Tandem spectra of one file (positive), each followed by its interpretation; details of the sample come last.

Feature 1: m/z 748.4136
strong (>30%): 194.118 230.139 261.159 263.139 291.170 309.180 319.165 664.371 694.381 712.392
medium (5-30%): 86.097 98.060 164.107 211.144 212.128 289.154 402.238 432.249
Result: Losses from the precursor: 2 H2O to 712.392, 3 H2O to 694.381. By mass alone: 164.107 C10H14NO+, 86.097 C5H12N+. Possible markers: 86.097 (leucine or isoleucine immonium). Elutes at 3.1 min.

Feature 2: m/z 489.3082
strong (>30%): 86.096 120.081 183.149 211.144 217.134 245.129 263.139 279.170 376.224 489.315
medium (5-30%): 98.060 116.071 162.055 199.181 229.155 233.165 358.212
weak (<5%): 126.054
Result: Ion C26H41N4O5+, likely [M+H]+ of C26H40N4O5; structure open. A better scan would help confirm this. Elutes at 3.2 min.
Peak formulas, by exact mass: 86.096 C5H12N+; 98.060 C5H8NO+; 116.071 C5H10NO2+; 120.081 C8H10N+; 126.054 C6H8NO2+; 162.055 C9H8NO2+; 183.149 C10H19N2O+; 199.181 C11H23N2O+; 211.144 C11H19N2O2+; 217.134 C13H17N2O+; 229.155 C11H21N2O3+; 233.165 C14H21N2O+; 245.129 C14H17N2O2+; 263.139 C14H19N2O3+; 279.170 C15H23N2O3+; 358.212 C20H28N3O3+; 376.224 C20H30N3O4+

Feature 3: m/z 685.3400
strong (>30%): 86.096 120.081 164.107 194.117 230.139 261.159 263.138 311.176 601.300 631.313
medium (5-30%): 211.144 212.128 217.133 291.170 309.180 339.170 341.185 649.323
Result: Ion formula probably C35H49N4O10+. Elutes at 3.2 min.
Peak formulas, by exact mass: 86.096 C5H12N+; 120.081 C8H10N+; 164.107 C10H14NO+; 194.117 C11H16NO2+; 211.144 C11H19N2O2+; 212.128 C11H18NO3+; 217.133 C13H17N2O+; 230.139 C11H20NO4+; 261.159 C15H21N2O2+; 263.138 C14H19N2O3+; 291.170 C16H23N2O3+; 309.180 C16H25N2O4+; 311.176 C19H23N2O2+; 339.170 C20H23N2O3+; 341.185 C20H25N2O3+; 631.313 C35H43N4O7+; 649.323 C35H45N4O8+

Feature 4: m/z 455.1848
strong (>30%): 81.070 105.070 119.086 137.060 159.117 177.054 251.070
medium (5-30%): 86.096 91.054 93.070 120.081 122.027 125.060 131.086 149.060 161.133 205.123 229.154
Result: Tentative formulas, best first: C21H31N2O7S+, score 0.35. By mass alone: 161.133 C12H17+, 159.117 C12H15+, 131.086 C10H11+, 125.060 C7H9O2+, 120.081 C8H10N+, 119.086 C9H11+, 105.070 C8H9+, 93.070 C7H9+, 91.054 C7H7+, 86.096 C5H12N+, 81.070 C6H9+. Possible markers: 120.081 (phenylalanine immonium), 86.096 (leucine or isoleucine immonium). Elutes at 3.2 min.

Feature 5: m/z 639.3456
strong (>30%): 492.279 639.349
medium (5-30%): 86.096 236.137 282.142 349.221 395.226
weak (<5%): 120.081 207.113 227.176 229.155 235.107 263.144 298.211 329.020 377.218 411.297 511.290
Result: Ion C31H48N6NaO7+, likely [M+Na]+ of C31H48N6O7; structure open. Another ion of the same compound would help confirm this. Elutes at 3.2 min.
Peak formulas, by exact mass: 86.096 C5H12N+; 120.081 C8H10N+; 207.113 C11H15N2O2+; 229.155 C11H21N2O3+; 236.137 C10H19N3NaO2+; 639.349 C31H48N6NaO7+ (precursor)

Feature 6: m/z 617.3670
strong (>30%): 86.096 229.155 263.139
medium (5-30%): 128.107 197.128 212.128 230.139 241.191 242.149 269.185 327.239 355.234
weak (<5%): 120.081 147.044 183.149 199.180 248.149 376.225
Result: Ion C31H49N6O7+, likely [M+H]+ of C31H48N6O7; structure open. A better scan would help confirm this. Elutes at 3.3 min.
Peak formulas, by exact mass: 86.096 C5H12N+; 120.081 C8H10N+; 128.107 C7H14NO+; 183.149 C10H19N2O+; 197.128 C10H17N2O2+; 199.180 C11H23N2O+; 212.128 C11H18NO3+; 229.155 C11H21N2O3+; 230.139 C11H20NO4+; 241.191 C13H25N2O2+; 242.149 C11H20N3O3+; 263.139 C14H19N2O3+; 327.239 C16H31N4O3+; 355.234 C17H31N4O4+

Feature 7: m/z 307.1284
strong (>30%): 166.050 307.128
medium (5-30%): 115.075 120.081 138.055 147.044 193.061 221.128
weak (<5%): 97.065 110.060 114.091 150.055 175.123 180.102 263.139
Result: Ion C15H19N2O5+, likely [M+H]+ of C15H18N2O5; structure open. Another ion of the same compound would help confirm this. Elutes at 3.3 min.
Peak formulas, by exact mass: 97.065 C6H9O+; 110.060 C6H8NO+; 115.075 C6H11O2+; 120.081 C8H10N+; 138.055 C7H8NO2+; 147.044 C9H7O2+; 166.050 C8H8NO3+; 175.123 C11H15N2+; 193.061 C9H9N2O3+; 221.128 C12H17N2O2+; 263.139 C14H19N2O3+; 307.128 C15H19N2O5+ (precursor)

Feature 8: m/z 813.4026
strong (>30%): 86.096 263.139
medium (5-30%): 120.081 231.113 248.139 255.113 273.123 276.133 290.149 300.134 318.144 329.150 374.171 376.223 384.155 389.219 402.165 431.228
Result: By mass alone: 120.081 C8H10N+, 86.096 C5H12N+. Possible markers: 120.081 (phenylalanine immonium), 86.096 (leucine or isoleucine immonium). Elutes at 3.3 min.

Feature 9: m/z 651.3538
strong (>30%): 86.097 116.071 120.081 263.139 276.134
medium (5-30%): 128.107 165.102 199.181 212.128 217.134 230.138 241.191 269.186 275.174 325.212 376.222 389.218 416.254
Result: By mass alone: 120.081 C8H10N+, 116.071 C5H10NO2+, 86.097 C5H12N+. Possible markers: 120.081 (phenylalanine immonium), 86.097 (leucine or isoleucine immonium). Elutes at 3.3 min.

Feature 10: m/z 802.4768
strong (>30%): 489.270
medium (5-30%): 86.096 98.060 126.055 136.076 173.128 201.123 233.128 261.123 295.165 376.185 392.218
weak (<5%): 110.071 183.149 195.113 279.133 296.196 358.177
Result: By mass alone: 136.076 C8H10NO+, 126.055 C6H8NO2+, 86.096 C5H12N+. Possible markers: 136.076 (tyrosine immonium). Elutes at 3.3 min.

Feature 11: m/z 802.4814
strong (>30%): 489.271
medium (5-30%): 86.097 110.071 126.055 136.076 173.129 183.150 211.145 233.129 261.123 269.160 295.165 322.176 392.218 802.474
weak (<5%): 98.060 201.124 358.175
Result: By mass alone: 173.129 C8H17N2O2+, 110.071 C5H8N3+, 86.097 C5H12N+. Possible markers: 110.071 (histidine immonium), 86.097 (leucine or isoleucine immonium). Elutes at 3.3 min.

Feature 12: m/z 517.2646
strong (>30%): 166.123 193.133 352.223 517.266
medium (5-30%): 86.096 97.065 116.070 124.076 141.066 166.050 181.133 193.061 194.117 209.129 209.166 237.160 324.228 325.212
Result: By mass alone: 166.123 C10H16NO+, 141.066 C6H9N2O2+, 124.076 C7H10NO+, 116.070 C5H10NO2+, 97.065 C6H9O+, 86.096 C5H12N+. Possible markers: 86.096 (leucine or isoleucine immonium). Elutes at 3.4 min.

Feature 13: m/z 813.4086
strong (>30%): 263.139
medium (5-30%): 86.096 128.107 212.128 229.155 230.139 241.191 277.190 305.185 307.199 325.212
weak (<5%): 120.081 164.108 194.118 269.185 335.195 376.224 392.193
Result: By mass alone: 128.107 C7H14NO+, 86.096 C5H12N+. Possible markers: 86.096 (leucine or isoleucine immonium). Elutes at 3.4 min.

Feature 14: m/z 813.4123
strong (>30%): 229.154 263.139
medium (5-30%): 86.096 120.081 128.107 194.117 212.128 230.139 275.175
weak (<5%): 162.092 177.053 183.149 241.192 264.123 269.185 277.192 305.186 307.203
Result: By mass alone: 120.081 C8H10N+, 86.096 C5H12N+. Possible markers: 120.081 (phenylalanine immonium), 86.096 (leucine or isoleucine immonium). Elutes at 3.4 min.

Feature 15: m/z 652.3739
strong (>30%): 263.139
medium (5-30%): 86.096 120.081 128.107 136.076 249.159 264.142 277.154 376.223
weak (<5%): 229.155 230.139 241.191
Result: Ion C35H50N5O7+, likely [M+H]+ of C35H49N5O7; structure open. Elutes at 3.4 min.
Peak formulas, by exact mass: 86.096 C5H12N+; 120.081 C8H10N+; 128.107 C7H14NO+; 136.076 C8H10NO+; 249.159 C14H21N2O2+; 263.139 C14H19N2O3+; 277.154 C15H21N2O3+; 376.223 C20H30N3O4+
Candidates for C35H49N5O7 [M+H]+, with the chance of each: CC(C)CC(NC(=O)C(N)Cc1ccc(O)cc1)C(=O)NC(CC(C)C)C(=O)N1CCCC1C(=O)NC(Cc1ccccc1)C(=O)O (in silico) (0.05); CCC(C)C(NC(=O)C(N)Cc1ccc(O)cc1)C(=O)NC(CC(C)C)C(=O)N1CCCC1C(=O)NC(Cc1ccccc1)C(=O)O (in silico) (0.04); CCC(C)C(NC(=O)C(N)Cc1ccc(O)cc1)C(=O)NC(C(=O)N1CCCC1C(=O)NC(Cc1ccccc1)C(=O)O)C(C)CC (in silico) (0.03); not listed (0.88)

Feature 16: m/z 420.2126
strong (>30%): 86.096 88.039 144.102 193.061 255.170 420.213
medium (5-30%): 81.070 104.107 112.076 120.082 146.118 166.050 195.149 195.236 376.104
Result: Ion C21H30N3O6+, likely [M+H]+ of C21H29N3O6; structure open. Elutes at 3.4 min.
Peak formulas, by exact mass: 81.070 C6H9+; 86.096 C5H12N+; 88.039 C3H6NO2+; 104.107 C5H14NO+; 112.076 C6H10NO+; 120.082 C8H10N+; 144.102 C7H14NO2+; 146.118 C7H16NO2+; 166.050 C8H8NO3+; 193.061 C9H9N2O3+; 195.149 C11H19N2O+; 255.170 C13H23N2O3+; 420.213 C21H30N3O6+ (precursor)

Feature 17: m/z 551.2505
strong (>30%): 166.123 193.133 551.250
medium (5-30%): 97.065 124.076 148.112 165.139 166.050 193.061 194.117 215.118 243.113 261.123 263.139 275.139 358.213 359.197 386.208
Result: Ion formula probably C29H35N4O7+. Elutes at 3.5 min.
Peak formulas, by exact mass: 97.065 C6H9O+; 124.076 C7H10NO+; 148.112 C10H14N+; 165.139 C10H17N2+; 166.050 C8H8NO3+; 166.123 C10H16NO+; 193.061 C9H9N2O3+; 193.133 C11H17N2O+; 194.117 C11H16NO2+; 215.118 C13H15N2O+; 243.113 C14H15N2O2+; 261.123 C14H17N2O3+; 263.139 C14H19N2O3+; 275.139 C15H19N2O3+; 358.213 C20H28N3O3+; 359.197 C20H27N2O4+; 386.208 C21H28N3O4+; 551.250 C29H35N4O7+ (precursor)

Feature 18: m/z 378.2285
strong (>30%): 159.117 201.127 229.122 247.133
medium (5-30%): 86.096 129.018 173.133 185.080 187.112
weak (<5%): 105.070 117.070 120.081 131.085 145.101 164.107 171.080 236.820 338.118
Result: Ion C21H32NO5+, likely [M+NH4]+ of C21H28O5; structure open. Elutes at 3.5 min.
Peak formulas, by exact mass: 105.070 C8H9+; 129.018 C5H5O4+; 159.117 C12H15+; 173.133 C13H17+; 185.080 C9H13O4+; 187.112 C13H15O+; 201.127 C14H17O+; 229.122 C15H17O2+; 247.133 C15H19O3+

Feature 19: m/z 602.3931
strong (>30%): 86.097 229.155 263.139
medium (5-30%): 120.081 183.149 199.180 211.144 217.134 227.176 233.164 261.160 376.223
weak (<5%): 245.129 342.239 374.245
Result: Ion formula probably C32H52N5O6+. A better scan would help confirm this. Elutes at 3.5 min.
Peak formulas, by exact mass: 86.097 C5H12N+; 120.081 C8H10N+; 183.149 C10H19N2O+; 199.180 C11H23N2O+; 211.144 C11H19N2O2+; 217.134 C13H17N2O+; 227.176 C12H23N2O2+; 229.155 C11H21N2O3+; 233.164 C14H21N2O+; 261.160 C15H21N2O2+; 263.139 C14H19N2O3+; 376.223 C20H30N3O4+

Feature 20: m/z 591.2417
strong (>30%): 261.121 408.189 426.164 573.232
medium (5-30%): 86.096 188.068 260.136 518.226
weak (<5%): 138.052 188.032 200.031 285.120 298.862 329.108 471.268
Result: Losses from the precursor: H2O to 573.232. By mass alone: 86.096 C5H12N+. Elutes at 3.6 min.

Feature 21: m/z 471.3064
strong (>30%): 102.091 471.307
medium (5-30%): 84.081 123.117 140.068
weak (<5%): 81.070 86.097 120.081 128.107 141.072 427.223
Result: Ion formula probably C24H43N2O7+. Elutes at 3.8 min.
Peak formulas, by exact mass: 84.081 C5H10N+; 102.091 C5H12NO+; 123.117 C9H15+; 471.307 C24H43N2O7+ (precursor)

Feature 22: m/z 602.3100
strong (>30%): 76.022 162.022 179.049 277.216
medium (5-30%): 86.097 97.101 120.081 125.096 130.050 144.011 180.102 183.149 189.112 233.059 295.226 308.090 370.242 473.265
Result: Ion C28H48N3O9S+, likely [M+H]+ of C28H47N3O9S; structure open. Elutes at 3.8 min.
Peak formulas, by exact mass: 76.022 C2H6NS+; 86.097 C5H12N+; 97.101 C7H13+; 120.081 C8H10N+; 125.096 C8H13O+; 130.050 C5H8NO3+; 144.011 C5H6NO2S+; 162.022 C5H8NO3S+; 180.102 C10H14NO2+; 183.149 C10H19N2O+; 189.112 C9H17O4+; 277.216 C18H29O2+; 295.226 C18H31O3+; 308.090 C10H18N3O6S+; 473.265 C26H37N2O6+
Candidates for C28H47N3O9S [M+H]+, with the chance of each: CCCCCC(=O)CC(C=CCCCCCCCC(=O)O)SCC(NC(=O)CCC(N)C(=O)O)C(=O)NCC(=O)O (in silico) (0.06); CCCCCC=CC(CC(=O)CCCCCCCC(=O)O)SCC(NC(=O)CCC(N)C(=O)O)C(=O)NCC(=O)O (in silico) (0.06); not listed (0.88)

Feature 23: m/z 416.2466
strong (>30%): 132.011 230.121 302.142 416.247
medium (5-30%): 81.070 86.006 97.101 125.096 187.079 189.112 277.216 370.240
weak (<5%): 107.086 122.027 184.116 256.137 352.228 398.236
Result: Ion formula probably C21H38NO5S+. A better scan would help confirm this. Elutes at 3.9 min.
Peak formulas, by exact mass: 81.070 C6H9+; 86.006 C3H4NS+; 97.101 C7H13+; 125.096 C8H13O+; 132.011 C4H6NO2S+; 184.116 C10H18NS+; 187.079 C9H15O2S+; 189.112 C9H17O4+; 230.121 C11H20NO2S+; 277.216 C18H29O2+; 302.142 C14H24NO4S+; 370.240 C20H36NO3S+; 398.236 C21H36NO4S+; 416.247 C21H38NO5S+ (precursor)
Candidates for C21H37NO5S [M+H]+, with the chance of each: CCCCCC=CC(CC(=O)CCCCCCCC(=O)O)SCC(N)C(=O)O (in silico) (0.10); not listed (0.90)

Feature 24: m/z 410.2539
strong (>30%): 81.070 95.086 410.250
medium (5-30%): 107.086 109.101 121.101 123.117 137.133 147.117 177.055 177.164 203.180 209.190 378.227
weak (<5%): 93.070 105.070 119.085 135.117
Result: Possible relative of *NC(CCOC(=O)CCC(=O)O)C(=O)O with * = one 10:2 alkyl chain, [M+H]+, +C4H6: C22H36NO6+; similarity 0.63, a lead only. Tentative formulas, best first: C22H36NO6+, score 0.86. Assuming C22H36NO6+: assigned ions: 378.227 C21H32NO5+, 209.190 C14H25O+, 203.180 C15H23+, 177.164 C13H21+, 177.055 C10H9O3+, 147.117 C11H15+, 137.133 C10H17+, 135.117 C10H15+, 123.117 C9H15+, 121.101 C9H13+, 119.085 C9H11+, 109.101 C8H13+, 107.086 C8H11+, 95.086 C7H11+, 93.070 C7H9+, 81.070 C6H9+. Losses from the precursor: CH4O to 378.227. Elutes at 3.9 min.

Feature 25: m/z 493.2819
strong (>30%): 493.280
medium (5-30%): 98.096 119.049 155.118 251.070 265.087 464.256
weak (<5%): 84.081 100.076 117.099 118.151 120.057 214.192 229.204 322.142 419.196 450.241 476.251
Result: Tentatively O=C1C2c3cc(ccc3OC2c2ccc(O)cc2)C2CC(O)=NCCCN1CCCCNCCCN2 or a related isomer (C28H36N4O4, [M+H]+). Elutes at 3.9 min.
Peak formulas, by exact mass: 84.081 C5H10N+; 98.096 C6H12N+; 100.076 C5H10NO+; 119.049 C8H7O+; 120.057 C8H8O+•; 155.118 C8H15N2O+; 214.192 C11H24N3O+; 251.070 C16H11O3+; 265.087 C17H13O3+; 322.142 C18H18N4O2+•; 419.196 C25H27N2O4+; 450.241 C26H32N3O4+; 464.256 C27H34N3O4+; 493.280 C28H37N4O4+ (precursor)
Candidates for C28H36N4O4 [M+H]+, with the chance of each: O=C1C2c3cc(ccc3OC2c2ccc(O)cc2)C2CC(O)=NCCCN1CCCCNCCCN2 (0.35); O=C1CC2NCCCNCCCCN(CCCN1)C(=O)C=Cc1ccc(O)c(c1)Oc1ccc2cc1 (0.12); O=C1CC2NCCCNCCCCN(CCCN1)C(=O)C1c3c(cccc32)OC1c1ccc(O)cc1 (0.11); O=C1CC2NCCCCNCCCN(CCCN1)C(=O)C1c3cc2ccc3OC1c1ccc(O)cc1 (0.06); not listed (0.36)

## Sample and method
Sample origin: Zea mays
MS platform: Q-Exactive
Preparation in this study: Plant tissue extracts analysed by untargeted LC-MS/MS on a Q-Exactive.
Time: time point T3
Treatment: uninoculated control
Material: seed
Title: Corn Time Laps II
MassIVE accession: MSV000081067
